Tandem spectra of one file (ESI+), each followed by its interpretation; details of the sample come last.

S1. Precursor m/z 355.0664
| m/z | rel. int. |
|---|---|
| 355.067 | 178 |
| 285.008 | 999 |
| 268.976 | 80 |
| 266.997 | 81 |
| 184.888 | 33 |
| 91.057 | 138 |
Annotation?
Reads as siloxane background ion. Retention time: 5 s.

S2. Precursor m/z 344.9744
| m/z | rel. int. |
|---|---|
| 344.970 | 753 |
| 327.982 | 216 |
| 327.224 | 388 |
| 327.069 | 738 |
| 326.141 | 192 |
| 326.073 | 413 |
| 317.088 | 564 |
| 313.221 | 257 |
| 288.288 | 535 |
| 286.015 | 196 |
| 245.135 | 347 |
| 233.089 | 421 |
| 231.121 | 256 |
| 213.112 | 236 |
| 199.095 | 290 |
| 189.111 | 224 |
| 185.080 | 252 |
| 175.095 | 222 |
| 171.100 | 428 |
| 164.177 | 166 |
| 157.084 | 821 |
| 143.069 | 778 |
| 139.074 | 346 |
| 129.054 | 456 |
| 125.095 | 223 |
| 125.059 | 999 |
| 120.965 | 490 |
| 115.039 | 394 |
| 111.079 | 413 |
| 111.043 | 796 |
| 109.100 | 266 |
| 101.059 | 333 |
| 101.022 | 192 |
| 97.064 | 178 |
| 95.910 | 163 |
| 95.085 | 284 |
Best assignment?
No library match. No formula scored well. By mass alone: 129.054 C6H9O3+, 125.095 C8H13O+, 125.059 C7H9O2+, 115.039 C5H7O3+, 111.043 C6H7O2+, 109.100 C8H13+, 101.059 C5H9O2+, 97.064 C6H9O+, 95.085 C7H11+. Retention time: 24 s.

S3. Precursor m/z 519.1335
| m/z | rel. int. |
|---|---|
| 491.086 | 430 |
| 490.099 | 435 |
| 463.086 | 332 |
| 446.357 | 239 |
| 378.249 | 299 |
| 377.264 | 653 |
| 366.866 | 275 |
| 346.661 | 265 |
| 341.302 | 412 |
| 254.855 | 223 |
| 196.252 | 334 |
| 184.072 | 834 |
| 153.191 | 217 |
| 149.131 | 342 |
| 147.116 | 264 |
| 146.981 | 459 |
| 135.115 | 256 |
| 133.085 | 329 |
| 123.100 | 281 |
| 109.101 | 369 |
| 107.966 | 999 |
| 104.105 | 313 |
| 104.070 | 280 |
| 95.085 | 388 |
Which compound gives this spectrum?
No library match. No formula scored well. By mass alone: 149.131 C11H17+, 147.116 C11H15+, 135.115 C10H15+, 109.101 C8H13+, 104.070 C4H10NO2+, 95.085 C7H11+. Retention time: 8 s.

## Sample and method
Sample origin: Homo sapiens
MS platform: LTQ Orbitrap Velos
Preparation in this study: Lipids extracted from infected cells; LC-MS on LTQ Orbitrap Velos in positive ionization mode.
Treatment: icSARS-CoV delta ORF6 mutant infection
Time: 0 h post-infection
Dose: MOI 5
Strain: 2B4
Material: cells
Method: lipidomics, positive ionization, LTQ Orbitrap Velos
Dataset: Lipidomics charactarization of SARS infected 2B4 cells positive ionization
